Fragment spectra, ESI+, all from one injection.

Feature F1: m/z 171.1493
  [55.0185,39]
  [55.0549,193] C4H7+
  [56.0500,63] C3H6N+
  [67.0549,57] C5H7+
  [69.0704,40] C5H9+
  [70.0657,147] C4H8N+
  [72.0449,817] C3H6NO+
  [72.0813,134] C4H10N+
  [81.0452,286] C4H5N2+
  [82.0657,31]
  [83.0608,144] C4H7N2+
  [83.0859,173] C6H11+
  [84.0448,811] C4H6NO+
  [84.0812,124] C5H10N+
  [86.0604,35]
  [86.0969,437] C5H12N+
  [89.0713,784] C3H9N2O+
  [91.0294,40]
  [92.0498,872] C6H6N+
  [93.0577,1000] C6H7N+•
  [94.0607,47]
  [97.0645,42] C6H9O+
  [98.0610,31]
  [98.0715,164]
  [124.0871,183]
  [126.1280,40]
  [128.0708,38]
  [130.0499,451]
  [132.1024,35]
  [153.0681,30]
  [171.1492,954] C9H19N2O+ (precursor)
Result: Likely formula C9H18N2O ([M+H]+, ion C9H19N2O+). Retention time: 4.6 min.
Structure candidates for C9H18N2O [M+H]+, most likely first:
3-Cyclohexyl-1,1-dimethylurea, CN(C)C(=O)NC1CCCCC1, p=0.31
not listed, p=0.69

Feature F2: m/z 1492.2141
  [124.9998,192] C2H6O4P+
  [184.0732,1000] C5H15NO4P+
  [185.0767,42]
  [746.6043,146]
  [747.6077,54]
  [1492.1924,52] C84H169N2O14P2+ (precursor)
Result: Tentatively the lipid PC O-34:1 (C42H84NO7P, [2M+H]+). This ion alone may not settle the call. Retention time: 4.7 min.

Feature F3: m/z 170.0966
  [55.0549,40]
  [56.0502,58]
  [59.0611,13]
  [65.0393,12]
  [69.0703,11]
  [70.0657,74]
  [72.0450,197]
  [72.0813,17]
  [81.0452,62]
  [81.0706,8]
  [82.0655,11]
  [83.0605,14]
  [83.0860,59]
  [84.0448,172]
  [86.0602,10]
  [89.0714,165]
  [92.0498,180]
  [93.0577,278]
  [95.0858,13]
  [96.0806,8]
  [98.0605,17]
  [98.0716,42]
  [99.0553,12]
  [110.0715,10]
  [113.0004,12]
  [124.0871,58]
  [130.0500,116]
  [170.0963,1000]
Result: The ion is C12H12N+. Retention time: 4.6 min.

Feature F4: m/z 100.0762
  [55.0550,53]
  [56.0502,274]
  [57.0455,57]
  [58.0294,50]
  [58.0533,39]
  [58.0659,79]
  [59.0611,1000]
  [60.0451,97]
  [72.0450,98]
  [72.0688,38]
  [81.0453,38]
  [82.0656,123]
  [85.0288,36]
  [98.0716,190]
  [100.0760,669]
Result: The ion is C5H10NO+. Retention time: 4.7 min.

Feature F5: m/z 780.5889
  [55.0550,257] C4H7+
  [57.0342,141] C3H5O+
  [57.0706,308] C4H9+
  [67.0548,583] C5H7+
  [69.0704,304] C5H9+
  [71.0735,88]
  [71.0861,193] C5H11+
  [79.0547,371] C6H7+
  [81.0704,483] C6H9+
  [83.0860,136] C6H11+
  [85.1015,93] C6H13+
  [86.0969,648] C5H12N+
  [91.0546,371] C7H7+
  [93.0702,342] C7H9+
  [95.0858,371] C7H11+
  [97.0650,95] C6H9O+
  [97.1015,98] C7H13+
  [105.0701,203] C8H9+
  [107.0857,178] C8H11+
  [109.1015,135] C8H13+
  [119.0854,144] C9H11+
  [121.1013,143] C9H13+
  [124.9997,230] C2H6O4P+
  [133.1012,94] C10H13+
  [135.1168,60] C10H15+
  [146.9816,492]
  [184.0732,1000] C5H15NO4P+
  [294.3138,85]
  [361.2731,278] C23H37O3+
  [389.3044,914] C25H41O3+
  [390.3079,208]
  [392.2923,299] C20H43NO4P+
  [420.3219,112] C26H44O4+•
  [599.4997,120]
  [639.5704,143] C43H75O3+
  [723.4903,102]
Result: Tentative composition C45H83NO7P+. Class: Glycerophospholipids. Retention time: 4.6 min.

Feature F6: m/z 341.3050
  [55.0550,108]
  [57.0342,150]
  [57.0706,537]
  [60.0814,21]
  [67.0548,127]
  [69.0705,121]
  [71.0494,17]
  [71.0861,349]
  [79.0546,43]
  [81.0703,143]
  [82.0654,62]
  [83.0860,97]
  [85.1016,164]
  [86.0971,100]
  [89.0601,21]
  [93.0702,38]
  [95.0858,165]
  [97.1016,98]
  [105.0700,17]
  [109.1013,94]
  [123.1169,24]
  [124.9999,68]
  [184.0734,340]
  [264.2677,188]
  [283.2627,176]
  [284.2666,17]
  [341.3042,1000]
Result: Low-mass fragments fit 109.1013 C8H13+, 97.1016 C7H13+, 95.0858 C7H11+, 93.0702 C7H9+, 86.0971 C5H12N+, 85.1016 C6H13+, 83.0860 C6H11+, 82.0654 C5H8N+, 81.0703 C6H9+, 79.0546 C6H7+, 71.0861 C5H11+, 69.0705 C5H9+, 67.0548 C5H7+, 57.0706 C4H9+, 57.0342 C3H5O+, 55.0550 C4H7+. Retention time: 4.7 min.

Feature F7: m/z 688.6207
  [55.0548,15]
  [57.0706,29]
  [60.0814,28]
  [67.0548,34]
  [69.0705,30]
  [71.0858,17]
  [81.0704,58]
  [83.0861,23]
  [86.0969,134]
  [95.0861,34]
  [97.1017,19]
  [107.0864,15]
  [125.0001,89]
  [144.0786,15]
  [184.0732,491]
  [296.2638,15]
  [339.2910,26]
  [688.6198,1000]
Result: Low-mass fragments fit 95.0861 C7H11+, 86.0969 C5H12N+, 81.0704 C6H9+, 69.0705 C5H9+, 67.0548 C5H7+, 60.0814 C3H10N+, 57.0706 C4H9+. Retention time: 4.8 min.

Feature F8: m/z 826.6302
  [60.0815,65] C3H10N+
  [71.0735,35]
  [86.0969,343] C5H12N+
  [98.9845,33]
  [124.9999,224] C2H6O4P+
  [184.0733,1000] C5H15NO4P+
  [185.0769,83]
Result: Tentative composition C47H89NO8P+. Retention time: 4.6 min.

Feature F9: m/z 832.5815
  [60.0814,60] C3H10N+
  [67.0549,91] C5H7+
  [69.0704,42] C5H9+
  [71.0735,79]
  [71.0861,35]
  [79.0548,73] C6H7+
  [81.0703,88] C6H9+
  [86.0968,591] C5H12N+
  [91.0546,82] C7H7+
  [93.0702,55] C7H9+
  [95.0859,84] C7H11+
  [98.9845,42]
  [105.0701,49] C8H9+
  [119.0856,34]
  [124.9998,221]
  [146.9816,257] C2H5NaO4P+
  [184.0732,1000]
  [185.0768,47]
  [361.2728,50]
  [649.5153,124]
  [650.5029,41]
  [651.5275,40]
  [773.5082,64] C43H75NaO8P+
  [832.5778,58] C46H84NNaO8P+ (precursor)
Result: Tentative composition C46H84NNaO8P+. Class: Glycerophospholipids. Retention time: 4.8 min.

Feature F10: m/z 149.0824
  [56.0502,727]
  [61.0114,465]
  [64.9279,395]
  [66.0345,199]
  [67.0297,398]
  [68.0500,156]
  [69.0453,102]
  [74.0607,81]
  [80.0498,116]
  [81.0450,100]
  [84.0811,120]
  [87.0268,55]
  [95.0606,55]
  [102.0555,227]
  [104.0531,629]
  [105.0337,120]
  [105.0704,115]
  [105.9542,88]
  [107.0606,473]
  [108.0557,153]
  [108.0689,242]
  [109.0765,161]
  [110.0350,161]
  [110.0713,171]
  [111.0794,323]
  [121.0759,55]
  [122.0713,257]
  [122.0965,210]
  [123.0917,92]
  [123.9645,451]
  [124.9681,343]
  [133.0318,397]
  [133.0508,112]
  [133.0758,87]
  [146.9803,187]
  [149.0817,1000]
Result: Tentative composition C7H9N4+. Retention time: 4.6 min.

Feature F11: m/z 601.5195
  [55.0549,431] C4H7+
  [56.0501,64]
  [57.0706,274] C4H9+
  [67.0549,951] C5H7+
  [68.0583,35]
  [69.0705,478] C5H9+
  [71.0861,193] C5H11+
  [79.0547,278] C6H7+
  [81.0704,1000] C6H9+
  [82.0658,161]
  [82.0736,32]
  [83.0860,367] C6H11+
  [85.1016,120] C6H13+
  [91.0546,180] C7H7+
  [93.0703,388] C7H9+
  [95.0859,861] C7H11+
  [96.0812,37]
  [97.0651,65] C6H9O+
  [97.1015,169] C7H13+
  [105.0702,166] C8H9+
  [107.0858,224] C8H11+
  [109.1014,361] C8H13+
  [111.1171,61] C8H15+
  [119.0859,114] C9H11+
  [121.1013,199] C9H13+
  [123.1169,145] C9H15+
  [133.1009,116] C10H13+
  [135.1171,157] C10H15+
  [149.1329,80] C11H17+
  [252.2670,51]
  [262.2526,69]
  [264.2680,791]
  [265.2491,33]
  [265.2718,102]
  [282.2785,80]
  [601.5169,758] C39H69O4+ (precursor)
Result: Likely formula C39H70O5 ([M+H-H2O]+, ion C39H69O4+). Class: Glycerolipids. Retention time: 4.6 min.

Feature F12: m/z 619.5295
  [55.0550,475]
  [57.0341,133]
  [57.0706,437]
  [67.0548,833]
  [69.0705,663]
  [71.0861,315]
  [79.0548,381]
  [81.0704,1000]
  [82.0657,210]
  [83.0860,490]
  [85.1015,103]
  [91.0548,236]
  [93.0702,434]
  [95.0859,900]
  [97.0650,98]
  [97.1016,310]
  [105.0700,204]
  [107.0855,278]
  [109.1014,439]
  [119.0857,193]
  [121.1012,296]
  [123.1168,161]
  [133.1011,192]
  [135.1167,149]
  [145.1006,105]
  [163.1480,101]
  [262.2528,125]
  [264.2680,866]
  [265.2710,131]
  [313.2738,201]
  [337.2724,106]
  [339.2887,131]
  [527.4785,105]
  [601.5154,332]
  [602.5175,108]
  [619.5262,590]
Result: Low-mass fragments fit 163.1480 C12H19+, 135.1167 C10H15+, 133.1011 C10H13+, 123.1168 C9H15+, 121.1012 C9H13+, 119.0857 C9H11+, 109.1014 C8H13+, 107.0855 C8H11+, 105.0700 C8H9+, 97.1016 C7H13+, 95.0859 C7H11+, 93.0702 C7H9+, 91.0548 C7H7+, 85.1015 C6H13+, 83.0860 C6H11+, 82.0657 C5H8N+, 81.0704 C6H9+, 79.0548 C6H7+, 71.0861 C5H11+, 69.0705 C5H9+, 67.0548 C5H7+, 57.0706 C4H9+, 57.0341 C3H5O+, 55.0550 C4H7+. Tentative formulas, best first: C34H71N2O7+ (100% of fragment height). Retention time: 4.6 min.

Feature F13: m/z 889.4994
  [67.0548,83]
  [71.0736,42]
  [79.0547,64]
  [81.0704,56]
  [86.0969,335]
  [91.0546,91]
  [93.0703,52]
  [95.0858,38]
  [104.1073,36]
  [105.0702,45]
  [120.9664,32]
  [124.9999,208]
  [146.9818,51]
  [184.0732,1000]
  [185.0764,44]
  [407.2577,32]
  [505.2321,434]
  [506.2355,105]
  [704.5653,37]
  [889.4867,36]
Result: Low-mass fragments fit 93.0703 C7H9+, 91.0546 C7H7+, 86.0969 C5H12N+, 81.0704 C6H9+, 79.0547 C6H7+, 67.0548 C5H7+. Retention time: 4.6 min.

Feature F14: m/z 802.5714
  [60.0815,55] C3H10N+
  [67.0549,47] C5H7+
  [71.0735,35]
  [79.0548,41] C6H7+
  [81.0704,38]
  [86.0969,317] C5H12N+
  [91.0546,41] C7H7+
  [95.0859,31]
  [98.9845,36]
  [120.9663,76]
  [124.9999,209]
  [164.0082,67] C2H8NNaO4P+
  [184.0733,1000]
  [185.0767,58]
  [385.2731,57]
Result: Tentative composition C45H82NNaO7P+. This ion alone may not settle the call. Retention time: 4.7 min.

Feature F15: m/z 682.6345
  [55.0549,185] C4H7+
  [56.0502,140] C3H6N+
  [57.0706,245] C4H9+
  [58.0656,33]
  [60.0451,1000] C2H6NO+
  [67.0548,222] C5H7+
  [69.0705,194] C5H9+
  [71.0862,131] C5H11+
  [79.0548,117] C6H7+
  [81.0703,263] C6H9+
  [82.0655,92] C5H8N+
  [83.0860,136] C6H11+
  [85.1014,56] C6H13+
  [86.0604,225] C4H8NO+
  [91.0544,64] C7H7+
  [93.0704,103] C7H9+
  [95.0859,272] C7H11+
  [97.1015,96] C7H13+
  [107.0857,68] C8H11+
  [109.1013,99] C8H13+
  [146.9814,64]
  [252.2683,80] C17H34N+
  [254.2830,69]
  [264.2682,413] C18H34N+
  [265.2511,67]
  [270.2791,69] C17H36NO+
  [282.2786,660] C18H36NO+
  [283.2817,88]
  [300.2894,169] C18H38NO2+
  [424.3779,34]
  [646.6081,88]
  [664.6232,443] C42H82NO4+
  [665.6257,225]
  [666.6307,97]
Result: Tentatively the lipid Cer 42:1;O4 (C42H83NO5, [M+H]+). Retention time: 4.6 min.

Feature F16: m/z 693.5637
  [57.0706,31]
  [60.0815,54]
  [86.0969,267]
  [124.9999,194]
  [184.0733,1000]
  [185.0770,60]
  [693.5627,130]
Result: Tentatively the lipid PC O-30:0 (C38H78NO7P, [M+H]+). The selected precursor is its M+1 isotope peak. Retention time: 4.5 min.

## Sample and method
Organism: Mus musculus
Mass spectrometer: Q Exactive Plus
This injection: material: large intestine tissue; intestine segment position: A; time: 10 days of treatment; health: acute Chagas disease (T. cruzi infected); treatment: carnitine
Project: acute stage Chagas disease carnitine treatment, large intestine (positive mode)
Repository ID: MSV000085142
